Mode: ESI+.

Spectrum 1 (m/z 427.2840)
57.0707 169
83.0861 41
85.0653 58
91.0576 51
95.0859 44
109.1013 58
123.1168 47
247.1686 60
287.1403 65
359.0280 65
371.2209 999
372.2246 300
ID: Ion formula probably C27H39O4+. Retention time: 12.5 min. CE 30.

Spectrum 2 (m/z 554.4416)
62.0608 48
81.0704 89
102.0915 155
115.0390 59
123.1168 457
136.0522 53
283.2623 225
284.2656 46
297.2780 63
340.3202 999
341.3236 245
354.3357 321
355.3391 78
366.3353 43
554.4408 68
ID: Composition C32H60NO6+; not identified further. Retention time: 12.5 min. CE 30.

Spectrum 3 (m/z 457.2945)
57.0707 680 "C4H9+"
69.0706 150 "C5H9+"
71.0862 80 "C5H11+"
81.0704 82 "C6H9+"
83.0860 115 "C6H11+"
85.1016 68 "C6H13+"
95.0859 186 "C7H11+"
98.0967 67
109.1014 237 "C8H13+"
116.1071 72
123.1169 176
125.0962 55 "C8H13O+"
139.0751 105 "C8H11O2+"
141.0906 176 "C8H13O2+"
142.9479 60
149.1323 77 "C11H17+"
151.1479 139 "C11H19+"
156.1381 204
167.1429 73 "C11H19O+"
174.1486 999
195.1377 375 "C12H19O2+"
197.1531 190 "C12H21O2+"
202.1069 84
233.1532 74 "C15H21O2+"
261.1481 132 "C16H21O3+"
299.1638 289 "C19H23O3+"
300.1667 69
325.3093 539
339.2309 188
341.2102 67
355.2268 123 "C23H31O3+"
368.3515 90
383.2210 405 "C24H31O4+ (loss of C4H10O)"
384.2240 113
385.2365 234
ID: Ion formula probably C28H41O5+. This spectrum alone may not be enough to confirm it. Retention time: 12.5 min. CE 30.

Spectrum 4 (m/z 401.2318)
57.0707 999 "C4H9+"
58.0740 46
69.0706 72 "C5H9+"
71.0862 68 "C5H11+"
81.0703 47 "C6H9+"
83.0861 57 "C6H11+"
95.0859 77 "C7H11+"
109.1013 82 "C8H13+"
119.0491 380 "C8H7O+"
123.1168 67
144.1016 88
187.0750 208 "C12H11O2+"
215.0698 109 "C13H11O3+"
233.1531 47 "C15H21O2+"
271.1323 53
289.1793 135 "C18H25O3+"
299.1635 303
300.1659 65
309.1482 61
327.1577 116
333.2473 68
365.2103 158
366.2128 41
383.2206 290
384.2239 97
ID: Ion formula probably C24H33O5+. Retention time: 12.5 min. CE 30.

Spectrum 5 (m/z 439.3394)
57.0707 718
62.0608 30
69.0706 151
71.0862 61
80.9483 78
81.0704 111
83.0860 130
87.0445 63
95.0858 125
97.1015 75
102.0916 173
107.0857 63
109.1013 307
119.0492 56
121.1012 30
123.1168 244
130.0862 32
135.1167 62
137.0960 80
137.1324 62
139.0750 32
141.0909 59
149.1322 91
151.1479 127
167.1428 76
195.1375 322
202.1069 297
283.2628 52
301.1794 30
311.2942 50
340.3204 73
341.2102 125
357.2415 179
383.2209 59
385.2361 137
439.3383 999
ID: Fragments with one fitting formula: 151.1479 C11H19+, 149.1322 C11H17+, 141.0909 C8H13O2+, 137.1324 C10H17+, 137.0960 C9H13O+, 135.1167 C10H15+, 109.1013 C8H13+, 107.0857 C8H11+, 102.0916 C5H12NO+, 97.1015 C7H13+, 95.0858 C7H11+, 87.0445 C4H7O2+, 83.0860 C6H11+, 81.0704 C6H9+, 71.0862 C5H11+, 69.0706 C5H9+. No formula scored well. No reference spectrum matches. Retention time: 12.5 min. CE 30.

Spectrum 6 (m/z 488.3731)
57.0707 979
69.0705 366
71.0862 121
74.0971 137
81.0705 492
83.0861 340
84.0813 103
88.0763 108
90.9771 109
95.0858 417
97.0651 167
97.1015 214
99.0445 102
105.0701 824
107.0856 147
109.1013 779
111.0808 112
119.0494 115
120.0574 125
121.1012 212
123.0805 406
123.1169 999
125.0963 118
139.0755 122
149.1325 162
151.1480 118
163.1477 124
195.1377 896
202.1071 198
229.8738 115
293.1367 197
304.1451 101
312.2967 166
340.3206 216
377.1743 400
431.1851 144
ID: Fragments with one fitting formula: 151.1480 C11H19+, 149.1325 C11H17+, 125.0963 C8H13O+, 123.0805 C8H11O+, 121.1012 C9H13+, 111.0808 C7H11O+, 109.1013 C8H13+, 107.0856 C8H11+, 105.0701 C8H9+, 99.0445 C5H7O2+, 97.1015 C7H13+, 97.0651 C6H9O+, 95.0858 C7H11+, 88.0763 C4H10NO+, 84.0813 C5H10N+, 83.0861 C6H11+, 81.0705 C6H9+, 74.0971 C4H12N+, 71.0862 C5H11+, 69.0705 C5H9+. No formula scored well. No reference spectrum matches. Retention time: 12.5 min. CE 30.

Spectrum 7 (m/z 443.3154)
57.0707 127 "C4H9+"
91.0577 107
109.1013 108 "C8H13+"
139.0751 85 "C8H11O2+"
149.1322 64 "C11H17+"
151.1478 99 "C11H19+"
167.0551 58
167.1427 65 "C11H19O+"
195.1376 999 "C12H19O2+"
196.1409 124
241.0853 137
297.1480 49
359.0276 96
ID: Ion formula probably C28H43O4+. Another ion of the same compound would help confirm this. Retention time: 12.5 min. CE 30.

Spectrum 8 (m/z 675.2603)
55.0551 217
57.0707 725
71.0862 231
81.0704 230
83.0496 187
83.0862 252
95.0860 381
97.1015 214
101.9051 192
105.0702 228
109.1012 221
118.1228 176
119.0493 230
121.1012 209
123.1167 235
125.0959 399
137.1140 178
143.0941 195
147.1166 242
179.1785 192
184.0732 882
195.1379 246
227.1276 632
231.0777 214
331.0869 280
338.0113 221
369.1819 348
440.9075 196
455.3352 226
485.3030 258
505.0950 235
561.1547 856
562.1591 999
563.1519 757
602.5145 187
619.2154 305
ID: Fragments with one fitting formula: 147.1166 C11H15+, 121.1012 C9H13+, 118.1228 C6H16NO+, 109.1012 C8H13+, 105.0702 C8H9+, 97.1015 C7H13+, 95.0860 C7H11+, 83.0862 C6H11+, 83.0496 C5H7O+, 81.0704 C6H9+, 71.0862 C5H11+. No formula scored well. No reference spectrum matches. Retention time: 12.6 min. CE 30.

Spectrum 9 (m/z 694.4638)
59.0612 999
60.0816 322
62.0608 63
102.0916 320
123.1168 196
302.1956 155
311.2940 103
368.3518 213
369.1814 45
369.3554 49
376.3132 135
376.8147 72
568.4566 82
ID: Fragments with one fitting formula: 102.0916 C5H12NO+. No formula scored well. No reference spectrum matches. Retention time: 12.6 min. CE 30.

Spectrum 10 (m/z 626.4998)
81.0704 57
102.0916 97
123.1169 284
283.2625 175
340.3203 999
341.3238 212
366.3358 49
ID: Fragments with one fitting formula: 102.0916 C5H12NO+, 81.0704 C6H9+. No formula scored well. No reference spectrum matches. Retention time: 12.6 min. CE 30.

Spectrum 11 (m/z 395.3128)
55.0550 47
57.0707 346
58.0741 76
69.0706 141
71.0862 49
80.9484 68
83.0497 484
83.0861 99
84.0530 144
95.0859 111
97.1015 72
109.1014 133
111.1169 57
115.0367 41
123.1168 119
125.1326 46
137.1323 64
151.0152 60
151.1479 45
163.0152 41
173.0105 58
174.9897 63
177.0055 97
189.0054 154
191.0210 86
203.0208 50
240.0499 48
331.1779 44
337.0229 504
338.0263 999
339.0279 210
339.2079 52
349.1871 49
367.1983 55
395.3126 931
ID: Fragments with one fitting formula: 137.1323 C10H17+, 111.1169 C8H15+, 109.1014 C8H13+, 97.1015 C7H13+, 95.0859 C7H11+, 83.0861 C6H11+, 83.0497 C5H7O+, 69.0706 C5H9+. No formula scored well. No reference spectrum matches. Retention time: 12.6 min. CE 30.

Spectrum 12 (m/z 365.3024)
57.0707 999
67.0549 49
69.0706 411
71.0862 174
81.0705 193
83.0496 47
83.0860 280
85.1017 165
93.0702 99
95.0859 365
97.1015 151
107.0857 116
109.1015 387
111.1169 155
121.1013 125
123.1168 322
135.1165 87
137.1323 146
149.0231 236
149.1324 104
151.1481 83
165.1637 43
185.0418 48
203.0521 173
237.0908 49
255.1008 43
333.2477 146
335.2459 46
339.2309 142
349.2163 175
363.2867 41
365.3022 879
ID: Fragments with one fitting formula: 151.1481 C11H19+, 149.1324 C11H17+, 137.1323 C10H17+, 135.1165 C10H15+, 121.1013 C9H13+, 111.1169 C8H15+, 109.1015 C8H13+, 107.0857 C8H11+, 97.1015 C7H13+, 95.0859 C7H11+, 93.0702 C7H9+, 85.1017 C6H13+, 83.0860 C6H11+, 81.0705 C6H9+, 71.0862 C5H11+, 69.0706 C5H9+. No formula scored well. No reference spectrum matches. Retention time: 12.6 min. CE 30.

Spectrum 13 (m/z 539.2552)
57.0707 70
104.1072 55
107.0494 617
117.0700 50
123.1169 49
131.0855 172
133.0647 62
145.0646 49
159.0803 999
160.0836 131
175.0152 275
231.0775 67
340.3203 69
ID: Fragments with one fitting formula: 131.0855 C10H11+, 107.0494 C7H7O+, 104.1072 C5H14NO+. No formula scored well. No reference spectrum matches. Retention time: 12.6 min. CE 30.

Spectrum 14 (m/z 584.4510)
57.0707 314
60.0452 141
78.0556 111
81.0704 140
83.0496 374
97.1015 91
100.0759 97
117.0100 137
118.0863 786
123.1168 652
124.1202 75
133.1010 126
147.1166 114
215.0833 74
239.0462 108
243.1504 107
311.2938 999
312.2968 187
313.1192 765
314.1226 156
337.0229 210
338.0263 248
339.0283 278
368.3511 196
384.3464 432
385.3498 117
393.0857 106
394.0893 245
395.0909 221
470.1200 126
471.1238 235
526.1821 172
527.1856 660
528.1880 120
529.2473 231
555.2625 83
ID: Fragments with one fitting formula: 147.1166 C11H15+, 133.1010 C10H13+, 118.0863 C5H12NO2+, 100.0759 C5H10NO+, 97.1015 C7H13+, 83.0496 C5H7O+, 81.0704 C6H9+, 78.0556 C2H8NO2+. No formula scored well. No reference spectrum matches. Retention time: 12.6 min. CE 30.

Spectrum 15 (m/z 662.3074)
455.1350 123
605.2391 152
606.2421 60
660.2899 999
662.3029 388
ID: Tentative formulas, best first: C32H50NNaO10P+ (score 0.31, explains 87%). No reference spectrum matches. Retention time: 12.6 min. CE 30.

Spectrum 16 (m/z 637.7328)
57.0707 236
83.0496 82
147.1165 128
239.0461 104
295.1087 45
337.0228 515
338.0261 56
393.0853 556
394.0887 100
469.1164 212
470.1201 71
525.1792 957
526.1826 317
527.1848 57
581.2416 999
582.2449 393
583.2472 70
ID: Fragments with one fitting formula: 147.1165 C11H15+, 83.0496 C5H7O+. No formula scored well. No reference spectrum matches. The spectrum may be mixed. Retention time: 12.6 min. CE 30.

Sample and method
Organism or sample type: Cricetulus griseus
Mass spectrometer: Thermo Q Exactive Orbitrap
Sample: extract: acidified chloroform/methanol (1:2); material: Golgi membrane from CHO cells; chromatography: Reversed phase; ACQUITY BEH C8 column (2.1 × 100 mm, 1.7 µm); Golgi membrane sample
Project: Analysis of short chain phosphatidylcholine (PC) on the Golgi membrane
